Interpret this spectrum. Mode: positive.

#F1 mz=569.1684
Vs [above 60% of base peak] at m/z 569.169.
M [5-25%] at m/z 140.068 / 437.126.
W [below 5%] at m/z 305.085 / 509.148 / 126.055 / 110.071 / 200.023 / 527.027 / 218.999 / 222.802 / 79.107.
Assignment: Mass differences fit C2H4O2 to 509.148, C5H8O4 to 437.126. Small ions: 126.055 C6H8NO2+, 110.071 C5H8N3+. No formula scored well. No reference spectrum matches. Observed at 0.3 min.

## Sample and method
Sample origin: Homo sapiens
Instrument: Q Exactive
Study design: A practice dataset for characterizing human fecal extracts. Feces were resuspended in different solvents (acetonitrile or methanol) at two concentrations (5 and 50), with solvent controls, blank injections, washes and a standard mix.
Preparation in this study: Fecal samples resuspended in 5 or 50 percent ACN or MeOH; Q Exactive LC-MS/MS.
Extract: 5% methanol
Material: feces
Project: Fecal characterization test dataset
Accession: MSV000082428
